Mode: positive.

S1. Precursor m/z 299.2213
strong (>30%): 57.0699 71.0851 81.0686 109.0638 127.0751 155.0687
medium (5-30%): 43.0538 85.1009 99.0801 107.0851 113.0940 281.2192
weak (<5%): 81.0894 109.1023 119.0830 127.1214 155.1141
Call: C17H31O4+; most likely C17H30O4 as [M+H]+. No structure assigned. (p = 0.98). Retention time: 8.2 min.
Ranked candidates for C17H30O4 [M+H]+: 2-(7-methyloctoxycarbonyl)cyclohexane-1-carboxylic acid, CC(C)CCCCCCOC(=O)C1CCCCC1C(=O)O (in silico): 7% | Mono-isononyl-cyclohexane-1,2-dicarboxylate, CCCCC(C)CCCOC(=O)C1CCCCC1C(=O)O: 5% | something else: 88%
Peak formulas, by exact mass: 127.0751 C7H11O2+ | 109.0638 C7H9O+ | 107.0851 C8H11+ | 99.0801 C6H11O+ | 85.1009 C6H13+ | 71.0851 C5H11+ | 57.0699 C4H9+ | 43.0538 C3H7+

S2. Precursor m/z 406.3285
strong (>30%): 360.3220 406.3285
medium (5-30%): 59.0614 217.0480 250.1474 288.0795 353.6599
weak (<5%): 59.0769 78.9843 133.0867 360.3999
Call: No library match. Candidate ion formulas, none certain: C20H44N3O5+, score 0.14. Neutral losses: CH2O2 to 360.3220. Fragments with one fitting formula: 59.0614 C2H7N2+. Retention time: 8.3 min.

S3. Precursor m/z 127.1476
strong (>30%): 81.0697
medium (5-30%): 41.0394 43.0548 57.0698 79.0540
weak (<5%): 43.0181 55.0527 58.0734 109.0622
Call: Composition C9H19+; not identified further. Some main peaks are unassigned, so the spectrum may be mixed. Retention time: 8.3 min.

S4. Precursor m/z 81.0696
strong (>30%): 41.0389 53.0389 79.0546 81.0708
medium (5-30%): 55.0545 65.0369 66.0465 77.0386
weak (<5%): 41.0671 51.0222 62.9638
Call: Tentative composition C6H9+. (p = 0.73). Retention time: 8.4 min.
Peak formulas, by exact mass: 81.0708 C6H9+ (precursor) | 55.0545 C4H7+ loss of C2H2 | 53.0389 C4H5+ loss of C2H4 | 41.0389 C3H5+ loss of C3H4

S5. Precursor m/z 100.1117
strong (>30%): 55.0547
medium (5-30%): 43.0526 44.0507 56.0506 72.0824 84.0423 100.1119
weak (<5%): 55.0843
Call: Composition C6H14N+; not identified further. A better scan would help confirm this. (p = 0.98). Retention time: 8.5 min.
Peak formulas, by exact mass: 100.1119 C6H14N+ (precursor) | 56.0506 C3H6N+ loss of C3H8 | 55.0547 C4H7+ loss of C2H7N

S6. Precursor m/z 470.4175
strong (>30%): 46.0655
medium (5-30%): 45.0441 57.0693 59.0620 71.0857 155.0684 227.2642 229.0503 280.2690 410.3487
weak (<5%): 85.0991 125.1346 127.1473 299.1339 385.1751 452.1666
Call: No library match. Candidate ion formulas, none certain: C28H56NO4+, score 0.41. Fragments with one fitting formula: 71.0857 C5H11+, 57.0693 C4H9+, 46.0655 C2H8N+. Retention time: 8.6 min.

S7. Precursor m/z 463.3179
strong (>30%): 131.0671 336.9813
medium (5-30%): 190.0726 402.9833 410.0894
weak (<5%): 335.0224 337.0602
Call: Composition C26H48KO4+; not identified further. Another ion of the same compound would help confirm this. Some main peaks are unassigned, so the spectrum may be mixed. Retention time: 8.6 min.

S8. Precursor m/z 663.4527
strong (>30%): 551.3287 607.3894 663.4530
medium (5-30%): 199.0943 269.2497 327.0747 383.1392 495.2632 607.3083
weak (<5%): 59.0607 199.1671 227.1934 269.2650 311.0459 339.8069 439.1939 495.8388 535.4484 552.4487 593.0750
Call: [M+H]+ of C42H63O4P; a weak lead is Tris(2,4-di-tert-butylphenyl)phosphate, CC(C)(C)c1ccc(OP(=O)(Oc2ccc(C(C)(C)C)cc2C(C)(C)C)Oc2ccc(C(C)(C)C)cc2C(C)(C)C)c(C(C)(C)C)c1 or something close to it. (p = 0.66). Retention time: 8.7 min.
Ranked candidates for C42H63O4P [M+H]+: Tris(2,4-di-tert-butylphenyl)phosphate, CC(C)(C)c1ccc(OP(=O)(Oc2ccc(C(C)(C)C)cc2C(C)(C)C)Oc2ccc(C(C)(C)C)cc2C(C)(C)C)c(C(C)(C)C)c1: 43% | something else: 57%
Peak formulas, by exact mass: 663.4530 C42H64O4P+ (precursor) | 607.3894 C38H56O4P+ loss of C4H8 | 551.3287 C34H48O4P+ | 495.2632 C30H40O4P+ | 383.1392 C22H24O4P+

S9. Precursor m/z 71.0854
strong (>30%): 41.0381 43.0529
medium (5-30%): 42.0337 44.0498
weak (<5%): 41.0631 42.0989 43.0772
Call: Tentative composition C5H11+. Possibly formed in the source. (p = 0.79). Retention time: 8.8 min.
Peak formulas, by exact mass: 41.0381 C3H5+ loss of C2H6

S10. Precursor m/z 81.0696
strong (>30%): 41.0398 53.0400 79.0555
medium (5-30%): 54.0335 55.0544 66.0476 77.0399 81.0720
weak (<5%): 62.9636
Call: Composition C6H9+; not identified further. Possibly formed in the source. Retention time: 9.1 min.

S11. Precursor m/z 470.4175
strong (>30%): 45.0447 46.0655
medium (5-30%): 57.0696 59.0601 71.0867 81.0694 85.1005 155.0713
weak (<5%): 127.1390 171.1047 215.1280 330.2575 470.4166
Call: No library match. Formula: undetermined. Fragments with one fitting formula: 85.1005 C6H13+, 81.0694 C6H9+, 71.0867 C5H11+, 59.0601 C2H7N2+, 57.0696 C4H9+, 46.0655 C2H8N+. Retention time: 9.2 min.

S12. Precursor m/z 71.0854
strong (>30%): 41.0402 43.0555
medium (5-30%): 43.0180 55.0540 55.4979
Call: Tentative composition C5H11+. Possibly formed in the source. Retention time: 9.3 min.

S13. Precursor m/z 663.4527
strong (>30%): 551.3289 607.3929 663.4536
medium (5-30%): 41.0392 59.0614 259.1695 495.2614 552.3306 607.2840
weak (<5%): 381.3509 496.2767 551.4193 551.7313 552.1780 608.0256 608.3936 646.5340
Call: [M+H]+ of C42H63O4P, probably Tris(2,4-di-tert-butylphenyl)phosphate, CC(C)(C)c1ccc(OP(=O)(Oc2ccc(C(C)(C)C)cc2C(C)(C)C)Oc2ccc(C(C)(C)C)cc2C(C)(C)C)c(C(C)(C)C)c1. Class: Organic phosphoric acids and derivatives. (p = 0.76). Retention time: 9.4 min.
Ranked candidates for C42H63O4P [M+H]+: Tris(2,4-di-tert-butylphenyl)phosphate, CC(C)(C)c1ccc(OP(=O)(Oc2ccc(C(C)(C)C)cc2C(C)(C)C)Oc2ccc(C(C)(C)C)cc2C(C)(C)C)c(C(C)(C)C)c1: 76% | something else: 24%
Peak formulas, by exact mass: 663.4536 C42H64O4P+ (precursor) | 607.3929 C38H56O4P+ loss of C4H8 | 551.3289 C34H48O4P+ | 41.0392 C3H5+

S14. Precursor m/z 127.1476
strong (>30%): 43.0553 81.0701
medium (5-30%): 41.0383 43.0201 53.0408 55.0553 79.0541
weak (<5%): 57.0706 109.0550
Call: Composition C9H19+; not identified further. Some main peaks are unassigned, so the spectrum may be mixed. Retention time: 9.4 min.

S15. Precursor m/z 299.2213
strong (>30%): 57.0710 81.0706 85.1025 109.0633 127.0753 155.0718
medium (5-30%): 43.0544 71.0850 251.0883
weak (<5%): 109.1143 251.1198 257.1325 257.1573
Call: Composition C17H31O4+; not identified further. Another ion of the same compound would help confirm this. Retention time: 9.6 min.

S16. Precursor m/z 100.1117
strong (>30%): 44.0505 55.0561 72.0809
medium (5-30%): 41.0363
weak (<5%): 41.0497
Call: C6H14N+; most likely C6H13N as [M+H]+. No structure assigned. (p = 0.89). Retention time: 9.6 min.
Peak formulas, by exact mass: 72.0809 C4H10N+ loss of C2H4 | 44.0505 C2H6N+ loss of C4H8

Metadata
Source: Homo sapiens
Acquired on: 6545 Q-TOF LC/MS
This injection: blank or medium control
Dataset: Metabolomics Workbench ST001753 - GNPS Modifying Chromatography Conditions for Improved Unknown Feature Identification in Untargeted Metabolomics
